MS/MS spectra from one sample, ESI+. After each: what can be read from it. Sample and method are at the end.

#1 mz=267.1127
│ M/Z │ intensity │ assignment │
│ 94.0641 │ 11.3 │ C6H8N+ (loss of C10H7NO2) │
│ 125.0916 │ 12.8 │  │
│ 147.0902 │ 11.4 │ C9H11N2+ (loss of C7H4O2) │
│ 165.1401 │ 8.8 │  │
│ 167.0583 │ 21.3 │ C11H7N2+ (loss of C5H8O2) │
│ 170.0744 │ 7.8 │  │
│ 193.0698 │ 14.2 │  │
│ 206.0844 │ 6.4 │  │
│ 207.0929 │ 22.9 │ C14H11N2+ (loss of C2H4O2) │
│ 211.0824 │ 32.8 │  │
│ 212.0914 │ 20.5 │  │
│ 222.1141 │ 9.4 │  │
│ 223.0844 │ 50.3 │ C14H11N2O+ (loss of C2H4O) │
│ 224.0911 │ 9.7 │  │
│ 225.0803 │ 9.4 │  │
│ 249.1028 │ 39.2 │ C16H13N2O+ (loss of H2O) │
│ 253.0405 │ 8.4 │  │
│ 267.1139 │ 100.0 │ precursor │
Call: Tentative composition C16H15N2O2+. Estimated probability 0.59. It comes off at 78 s.

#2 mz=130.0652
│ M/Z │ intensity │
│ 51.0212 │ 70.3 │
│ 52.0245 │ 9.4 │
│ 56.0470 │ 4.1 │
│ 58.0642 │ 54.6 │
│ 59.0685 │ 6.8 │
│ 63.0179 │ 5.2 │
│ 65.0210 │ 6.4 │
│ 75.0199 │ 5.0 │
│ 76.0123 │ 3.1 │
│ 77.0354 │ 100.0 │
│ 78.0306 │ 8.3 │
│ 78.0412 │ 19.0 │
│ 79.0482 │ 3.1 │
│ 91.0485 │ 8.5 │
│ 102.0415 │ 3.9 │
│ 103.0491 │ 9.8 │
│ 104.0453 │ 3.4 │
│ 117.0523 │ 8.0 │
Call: Ion formula C9H8N+; adduct and structure open. A better scan would help confirm this. It comes off at 80 s.

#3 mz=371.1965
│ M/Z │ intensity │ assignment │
│ 53.0103 │ 8.2 │  │
│ 86.0304 │ 5.2 │  │
│ 86.8913 │ 6.6 │  │
│ 91.0219 │ 23.4 │  │
│ 111.0212 │ 5.6 │  │
│ 129.0393 │ 7.8 │  │
│ 136.0377 │ 8.6 │ C7H6NO2+ │
│ 142.0856 │ 5.0 │ C7H12NO2+ │
│ 145.0424 │ 6.8 │  │
│ 159.0552 │ 20.1 │ C9H7N2O+ │
│ 160.0658 │ 5.7 │  │
│ 191.0622 │ 3.9 │  │
│ 200.0566 │ 6.6 │  │
│ 213.9884 │ 6.1 │  │
│ 237.1008 │ 100.0 │ C15H13N2O+ (loss of C6H14O3) │
│ 238.1151 │ 6.1 │  │
│ 254.0785 │ 4.6 │ C15H12NO3+ (loss of C6H15NO) │
│ 328.0792 │ 7.3 │  │
Call: Tentative composition C21H27N2O4+. Estimated probability 0.57. It comes off at 74 s.

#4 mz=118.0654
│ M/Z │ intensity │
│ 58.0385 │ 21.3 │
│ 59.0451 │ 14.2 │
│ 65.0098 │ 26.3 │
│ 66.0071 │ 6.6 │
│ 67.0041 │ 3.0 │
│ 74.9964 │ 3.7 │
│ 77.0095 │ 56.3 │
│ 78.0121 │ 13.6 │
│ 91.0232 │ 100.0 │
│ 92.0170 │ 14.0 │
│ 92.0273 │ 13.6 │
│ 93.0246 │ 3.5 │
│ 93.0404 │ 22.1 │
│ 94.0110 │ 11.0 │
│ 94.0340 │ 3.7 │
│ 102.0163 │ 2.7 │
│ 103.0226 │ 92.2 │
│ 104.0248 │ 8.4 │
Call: Ion formula C8H8N+; adduct and structure open. A better scan would help confirm this. Some main peaks are unassigned, so the spectrum may be mixed. It comes off at 82 s.

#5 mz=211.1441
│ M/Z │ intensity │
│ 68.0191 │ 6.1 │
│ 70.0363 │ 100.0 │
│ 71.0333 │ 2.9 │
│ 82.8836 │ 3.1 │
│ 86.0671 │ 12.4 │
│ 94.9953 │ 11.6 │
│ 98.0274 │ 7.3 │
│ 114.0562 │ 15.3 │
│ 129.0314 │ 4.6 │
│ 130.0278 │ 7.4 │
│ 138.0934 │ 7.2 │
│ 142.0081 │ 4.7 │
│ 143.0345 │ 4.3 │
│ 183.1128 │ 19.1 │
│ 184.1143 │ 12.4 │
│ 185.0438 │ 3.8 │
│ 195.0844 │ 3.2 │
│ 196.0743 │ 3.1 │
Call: Tentative composition C11H19N2O2+. It comes off at 73 s.

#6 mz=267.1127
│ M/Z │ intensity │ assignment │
│ 57.0358 │ 10.1 │  │
│ 115.0562 │ 7.9 │  │
│ 129.0288 │ 8.6 │  │
│ 130.0638 │ 8.1 │ C9H8N+ (loss of C7H7NO2) │
│ 140.0473 │ 26.3 │  │
│ 167.0585 │ 100.0 │ C11H7N2+ (loss of C5H8O2) │
│ 168.0666 │ 58.3 │  │
│ 169.0753 │ 22.6 │ C11H9N2+ (loss of C5H6O2) │
│ 170.0784 │ 12.5 │  │
│ 173.1007 │ 9.4 │  │
│ 180.0694 │ 16.1 │  │
│ 193.0727 │ 27.4 │  │
│ 205.0754 │ 19.1 │ C14H9N2+ (loss of C2H6O2) │
│ 206.0831 │ 11.5 │  │
│ 207.0782 │ 13.1 │ C15H11O+ (loss of CH4N2O) │
│ 211.0840 │ 17.8 │ C13H11N2O+ (loss of C3H4O) │
│ 223.1178 │ 8.8 │  │
│ 224.0987 │ 10.0 │  │
Call: Likely formula C16H14N2O2 ([M+H]+, ion C16H15N2O2+). Estimated probability 0.80. It comes off at 78 s.

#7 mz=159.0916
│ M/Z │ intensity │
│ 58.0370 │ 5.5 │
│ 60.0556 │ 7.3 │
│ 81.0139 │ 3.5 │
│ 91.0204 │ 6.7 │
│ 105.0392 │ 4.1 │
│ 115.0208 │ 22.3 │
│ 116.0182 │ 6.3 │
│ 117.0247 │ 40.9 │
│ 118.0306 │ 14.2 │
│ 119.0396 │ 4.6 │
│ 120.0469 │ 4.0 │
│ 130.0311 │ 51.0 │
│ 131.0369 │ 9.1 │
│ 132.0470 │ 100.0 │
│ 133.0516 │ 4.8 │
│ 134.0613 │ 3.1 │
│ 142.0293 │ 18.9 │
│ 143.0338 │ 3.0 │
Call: Ion formula C10H11N2+; adduct and structure open. A better scan would help confirm this. Some main peaks are unassigned, so the spectrum may be mixed. It comes off at 74 s.

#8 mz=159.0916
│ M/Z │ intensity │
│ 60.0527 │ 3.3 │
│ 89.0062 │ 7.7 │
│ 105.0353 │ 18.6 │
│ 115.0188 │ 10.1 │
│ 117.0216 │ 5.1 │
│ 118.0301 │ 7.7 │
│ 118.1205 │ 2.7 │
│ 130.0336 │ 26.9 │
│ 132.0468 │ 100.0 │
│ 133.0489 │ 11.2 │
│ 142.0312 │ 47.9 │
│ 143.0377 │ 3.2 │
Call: Ion formula C10H11N2+; adduct and structure open. A better scan would help confirm this. It comes off at 74 s.

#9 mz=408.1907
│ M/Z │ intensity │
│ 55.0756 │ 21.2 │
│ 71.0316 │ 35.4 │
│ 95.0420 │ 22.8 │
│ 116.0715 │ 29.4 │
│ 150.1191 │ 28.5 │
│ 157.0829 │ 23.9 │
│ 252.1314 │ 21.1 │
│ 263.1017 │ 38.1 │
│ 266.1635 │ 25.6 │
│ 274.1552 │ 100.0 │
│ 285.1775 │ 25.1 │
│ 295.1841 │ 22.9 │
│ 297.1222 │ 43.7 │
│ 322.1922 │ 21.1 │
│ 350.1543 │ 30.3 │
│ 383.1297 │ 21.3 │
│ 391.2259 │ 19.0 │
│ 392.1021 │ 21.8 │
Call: Precursor loses C3H2O3 to 322.1922. Small ions: 116.0715 C5H10NO2+. It comes off at 89 s.

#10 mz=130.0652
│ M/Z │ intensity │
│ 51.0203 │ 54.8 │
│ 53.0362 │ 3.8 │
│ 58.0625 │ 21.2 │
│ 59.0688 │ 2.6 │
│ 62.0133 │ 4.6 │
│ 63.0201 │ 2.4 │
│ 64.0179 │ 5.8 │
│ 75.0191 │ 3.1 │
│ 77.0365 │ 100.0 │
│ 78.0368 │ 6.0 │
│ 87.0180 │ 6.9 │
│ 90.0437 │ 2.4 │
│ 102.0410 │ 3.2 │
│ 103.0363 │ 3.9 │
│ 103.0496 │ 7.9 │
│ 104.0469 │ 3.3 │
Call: Ion formula C9H8N+; adduct and structure open. A better scan would help confirm this. Some main peaks are unassigned, so the spectrum may be mixed. It comes off at 84 s.

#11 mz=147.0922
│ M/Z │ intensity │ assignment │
│ 56.9777 │ 0.9 │  │
│ 79.0529 │ 0.7 │ C6H7+ (loss of C3H4N2) │
│ 81.0359 │ 0.6 │  │
│ 82.0659 │ 1.0 │ C5H8N+ (loss of C4H3N) │
│ 91.0527 │ 2.8 │ C7H7+ (loss of C2H4N2) │
│ 94.0635 │ 3.2 │ C6H8N+ (loss of C3H3N) │
│ 103.0569 │ 1.2 │  │
│ 107.0300 │ 0.9 │  │
│ 107.0614 │ 1.2 │ C6H7N2+ (loss of C3H4) │
│ 108.0802 │ 1.2 │ C7H10N+ (loss of C2HN) │
│ 109.0386 │ 1.6 │  │
│ 119.0585 │ 1.8 │ C7H7N2+ (loss of C2H4) │
│ 120.0836 │ 0.8 │  │
│ 121.0510 │ 1.4 │  │
│ 121.0621 │ 0.8 │  │
│ 121.0798 │ 1.3 │  │
│ 131.0454 │ 1.0 │  │
│ 147.0926 │ 100.0 │ precursor │
Call: Tentative composition C9H11N2+. A better scan would help confirm this. Estimated probability 0.84. It comes off at 83 s.
Chance of each structure for C9H10N2 [M+H]+: Dimethylbenzimidazole, Cc1cc2nc[nH]c2cc1C 0.18; Myosmine, c1cncc(C2=NCCC2)c1 0.03; 1,3-Dimethylpyrrolo[1,2-a]pyrazine, Cc1cn2cccc2c(C)n1 0.03; other 0.76

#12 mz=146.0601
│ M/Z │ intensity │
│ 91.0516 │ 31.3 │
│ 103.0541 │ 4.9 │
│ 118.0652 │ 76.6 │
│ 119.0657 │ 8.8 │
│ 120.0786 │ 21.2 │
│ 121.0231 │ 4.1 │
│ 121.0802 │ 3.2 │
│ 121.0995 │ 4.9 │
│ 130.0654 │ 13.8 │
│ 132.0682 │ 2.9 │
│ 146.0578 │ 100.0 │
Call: Precursor loses CO to 118.0652. Small ions: 130.0654 C9H8N+, 118.0652 C8H8N+, 103.0541 C8H7+. Often a marker: 130.0654 (indole methylene); isomers are possible. It comes off at 87 s.

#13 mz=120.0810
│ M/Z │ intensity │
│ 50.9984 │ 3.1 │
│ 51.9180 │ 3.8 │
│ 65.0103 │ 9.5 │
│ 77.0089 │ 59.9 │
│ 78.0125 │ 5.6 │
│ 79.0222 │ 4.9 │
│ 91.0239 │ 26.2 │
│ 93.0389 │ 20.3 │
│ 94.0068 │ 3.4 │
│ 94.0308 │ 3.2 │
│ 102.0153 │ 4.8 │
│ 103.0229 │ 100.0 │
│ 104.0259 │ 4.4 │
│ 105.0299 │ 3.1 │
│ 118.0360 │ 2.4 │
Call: Tentative composition C8H10N+. Some main peaks are unassigned, so the spectrum may be mixed. It comes off at 73 s.

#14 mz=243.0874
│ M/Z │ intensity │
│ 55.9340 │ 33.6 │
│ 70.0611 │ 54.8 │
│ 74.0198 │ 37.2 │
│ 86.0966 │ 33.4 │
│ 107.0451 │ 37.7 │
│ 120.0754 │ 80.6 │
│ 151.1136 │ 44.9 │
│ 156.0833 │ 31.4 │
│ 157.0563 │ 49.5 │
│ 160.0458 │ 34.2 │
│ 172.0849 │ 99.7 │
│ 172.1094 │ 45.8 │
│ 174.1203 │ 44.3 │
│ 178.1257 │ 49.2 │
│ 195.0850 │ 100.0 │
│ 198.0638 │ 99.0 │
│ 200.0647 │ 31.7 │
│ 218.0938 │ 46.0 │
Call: Precursor loses CH4S to 195.0850. Small ions: 86.0966 C5H12N+. Often a marker: 86.0966 (leucine or isoleucine immonium); isomers are possible. It comes off at 80 s.

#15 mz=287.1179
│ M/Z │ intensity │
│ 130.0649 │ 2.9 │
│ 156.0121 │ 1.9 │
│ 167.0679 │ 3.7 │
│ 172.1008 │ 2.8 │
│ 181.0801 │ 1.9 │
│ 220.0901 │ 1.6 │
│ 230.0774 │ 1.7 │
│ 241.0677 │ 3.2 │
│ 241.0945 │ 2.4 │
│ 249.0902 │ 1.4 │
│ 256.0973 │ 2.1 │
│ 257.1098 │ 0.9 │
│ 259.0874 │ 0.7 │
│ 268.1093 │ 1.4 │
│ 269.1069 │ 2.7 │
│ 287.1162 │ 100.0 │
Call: Precursor loses H2O to 269.1069, C2H4 to 259.0874. Small ions: 130.0649 C9H8N+. Often a marker: 130.0649 (indole methylene); isomers are possible. It comes off at 86 s.

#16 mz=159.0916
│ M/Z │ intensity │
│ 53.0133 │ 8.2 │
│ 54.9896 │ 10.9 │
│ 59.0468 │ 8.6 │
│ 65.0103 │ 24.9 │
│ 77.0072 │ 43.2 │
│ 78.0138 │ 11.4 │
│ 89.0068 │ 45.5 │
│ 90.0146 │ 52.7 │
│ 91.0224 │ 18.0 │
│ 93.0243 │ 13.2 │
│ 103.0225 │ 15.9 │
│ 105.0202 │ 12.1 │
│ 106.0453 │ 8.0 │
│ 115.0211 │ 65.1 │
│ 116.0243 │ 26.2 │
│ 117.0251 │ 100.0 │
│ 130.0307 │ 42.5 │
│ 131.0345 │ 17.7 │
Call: Ion formula C10H11N2+; adduct and structure open. A better scan would help confirm this. Some main peaks are unassigned, so the spectrum may be mixed. It comes off at 75 s.

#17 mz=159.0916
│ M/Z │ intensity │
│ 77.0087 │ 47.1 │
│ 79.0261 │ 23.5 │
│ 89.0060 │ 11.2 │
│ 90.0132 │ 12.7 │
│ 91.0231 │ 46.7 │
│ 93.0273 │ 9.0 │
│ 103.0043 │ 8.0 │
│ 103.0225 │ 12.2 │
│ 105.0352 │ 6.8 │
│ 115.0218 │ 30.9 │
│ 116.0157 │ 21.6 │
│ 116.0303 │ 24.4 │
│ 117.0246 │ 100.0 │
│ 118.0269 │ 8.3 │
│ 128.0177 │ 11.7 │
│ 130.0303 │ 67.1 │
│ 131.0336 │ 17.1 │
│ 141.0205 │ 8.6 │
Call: Ion formula C10H11N2+; adduct and structure open. A better scan would help confirm this. Some main peaks are unassigned, so the spectrum may be mixed. It comes off at 77 s.

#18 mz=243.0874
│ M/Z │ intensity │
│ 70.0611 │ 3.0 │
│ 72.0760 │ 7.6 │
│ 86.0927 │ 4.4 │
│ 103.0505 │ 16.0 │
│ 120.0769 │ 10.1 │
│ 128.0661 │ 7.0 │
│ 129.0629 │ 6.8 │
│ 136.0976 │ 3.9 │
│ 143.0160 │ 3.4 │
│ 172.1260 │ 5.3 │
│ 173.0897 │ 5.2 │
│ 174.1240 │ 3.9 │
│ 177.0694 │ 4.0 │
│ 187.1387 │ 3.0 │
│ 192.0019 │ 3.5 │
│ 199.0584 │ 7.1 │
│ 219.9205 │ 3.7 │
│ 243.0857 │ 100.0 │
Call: Ion formula C12H11N4O2+; adduct and structure open. A better scan would help confirm this. It comes off at 80 s.

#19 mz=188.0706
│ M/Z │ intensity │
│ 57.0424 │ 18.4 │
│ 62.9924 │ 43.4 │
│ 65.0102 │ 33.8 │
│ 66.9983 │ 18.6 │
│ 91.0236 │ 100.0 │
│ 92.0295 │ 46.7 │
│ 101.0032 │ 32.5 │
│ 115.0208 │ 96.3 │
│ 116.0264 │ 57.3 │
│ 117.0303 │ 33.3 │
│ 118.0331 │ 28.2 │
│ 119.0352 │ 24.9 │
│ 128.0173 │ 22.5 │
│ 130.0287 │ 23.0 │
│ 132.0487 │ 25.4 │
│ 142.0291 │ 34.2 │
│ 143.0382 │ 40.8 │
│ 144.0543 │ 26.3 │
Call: Precursor loses C2H6O to 142.0291. It comes off at 77 s.

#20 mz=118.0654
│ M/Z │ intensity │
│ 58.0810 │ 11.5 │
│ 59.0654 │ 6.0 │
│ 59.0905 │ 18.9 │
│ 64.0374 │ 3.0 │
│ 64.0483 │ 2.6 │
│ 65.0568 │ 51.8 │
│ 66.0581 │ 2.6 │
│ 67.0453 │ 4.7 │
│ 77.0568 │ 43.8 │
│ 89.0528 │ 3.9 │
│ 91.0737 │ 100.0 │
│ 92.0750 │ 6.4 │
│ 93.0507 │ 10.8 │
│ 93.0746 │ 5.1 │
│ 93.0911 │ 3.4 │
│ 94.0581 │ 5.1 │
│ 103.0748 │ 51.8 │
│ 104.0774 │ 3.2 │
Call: Ion formula C8H8N+; adduct and structure open. A better scan would help confirm this. Some main peaks are unassigned, so the spectrum may be mixed. It comes off at 89 s.

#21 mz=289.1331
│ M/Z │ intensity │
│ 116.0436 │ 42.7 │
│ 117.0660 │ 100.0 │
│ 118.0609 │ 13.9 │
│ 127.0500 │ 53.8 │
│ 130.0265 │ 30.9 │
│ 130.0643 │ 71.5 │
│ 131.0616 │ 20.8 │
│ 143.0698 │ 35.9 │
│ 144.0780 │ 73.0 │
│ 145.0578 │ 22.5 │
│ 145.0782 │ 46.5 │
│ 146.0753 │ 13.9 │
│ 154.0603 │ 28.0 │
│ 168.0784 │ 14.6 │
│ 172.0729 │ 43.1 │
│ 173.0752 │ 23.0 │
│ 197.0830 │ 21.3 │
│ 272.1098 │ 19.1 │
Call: Tentative formulas, best first: C11H21N4O3S+ 0.12. It comes off at 80 s.

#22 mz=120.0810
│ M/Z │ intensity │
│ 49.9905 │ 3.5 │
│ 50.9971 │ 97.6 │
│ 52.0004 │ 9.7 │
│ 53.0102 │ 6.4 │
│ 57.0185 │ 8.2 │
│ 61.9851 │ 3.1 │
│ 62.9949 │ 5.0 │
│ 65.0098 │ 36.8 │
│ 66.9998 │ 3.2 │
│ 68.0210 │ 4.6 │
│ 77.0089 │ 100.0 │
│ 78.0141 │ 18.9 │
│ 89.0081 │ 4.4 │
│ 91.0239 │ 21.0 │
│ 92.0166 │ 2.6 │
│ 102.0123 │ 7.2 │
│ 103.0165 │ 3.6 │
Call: Tentative composition C8H10N+. A better scan would help confirm this. Some main peaks are unassigned, so the spectrum may be mixed. It comes off at 73 s.

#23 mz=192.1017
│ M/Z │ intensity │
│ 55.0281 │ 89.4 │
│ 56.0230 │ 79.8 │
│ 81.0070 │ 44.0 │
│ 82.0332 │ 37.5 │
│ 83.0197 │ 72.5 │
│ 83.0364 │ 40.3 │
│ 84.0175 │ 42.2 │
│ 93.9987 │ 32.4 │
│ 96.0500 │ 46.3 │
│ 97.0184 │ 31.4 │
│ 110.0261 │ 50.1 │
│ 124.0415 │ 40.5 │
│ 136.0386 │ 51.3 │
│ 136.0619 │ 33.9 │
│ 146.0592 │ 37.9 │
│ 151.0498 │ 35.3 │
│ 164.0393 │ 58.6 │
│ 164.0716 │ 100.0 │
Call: Tentative composition C11H14NO2+. Some main peaks are unassigned, so the spectrum may be mixed. It comes off at 81 s.

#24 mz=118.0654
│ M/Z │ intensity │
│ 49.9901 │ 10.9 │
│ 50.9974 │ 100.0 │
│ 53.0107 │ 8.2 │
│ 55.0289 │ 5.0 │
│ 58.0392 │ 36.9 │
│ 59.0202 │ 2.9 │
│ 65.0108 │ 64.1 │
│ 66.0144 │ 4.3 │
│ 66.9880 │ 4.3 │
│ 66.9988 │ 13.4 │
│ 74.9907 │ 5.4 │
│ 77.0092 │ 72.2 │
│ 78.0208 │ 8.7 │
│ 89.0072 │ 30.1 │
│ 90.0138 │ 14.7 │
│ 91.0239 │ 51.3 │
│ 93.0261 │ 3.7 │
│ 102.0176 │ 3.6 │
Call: Ion formula C8H8N+; adduct and structure open. A better scan would help confirm this. Some main peaks are unassigned, so the spectrum may be mixed. It comes off at 82 s.

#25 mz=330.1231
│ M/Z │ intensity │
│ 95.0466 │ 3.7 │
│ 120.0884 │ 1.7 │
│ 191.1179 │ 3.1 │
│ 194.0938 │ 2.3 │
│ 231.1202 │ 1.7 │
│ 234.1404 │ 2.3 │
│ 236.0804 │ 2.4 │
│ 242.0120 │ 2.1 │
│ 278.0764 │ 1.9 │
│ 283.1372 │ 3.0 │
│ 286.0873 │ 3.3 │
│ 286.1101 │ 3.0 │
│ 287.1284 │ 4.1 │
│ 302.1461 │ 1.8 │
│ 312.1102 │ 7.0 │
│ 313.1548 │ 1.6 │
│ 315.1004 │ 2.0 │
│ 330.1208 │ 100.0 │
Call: Tentative formulas, best first: C17H17FN3O3+ 0.87. If right, neutral C17H16FN3O3, [M+H]+. Assuming C17H17FN3O3+: main product ions: 312.1102 C17H15FN3O2+, 286.0873 C16H13FNO3+, 191.1179 C11H15N2O+. It comes off at 88 s.

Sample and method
Organism or sample type: Antarctic bacteria
Mass spectrometer: Agilent QTOF
Treatment: sodium nitroprusside (SNP)
Title: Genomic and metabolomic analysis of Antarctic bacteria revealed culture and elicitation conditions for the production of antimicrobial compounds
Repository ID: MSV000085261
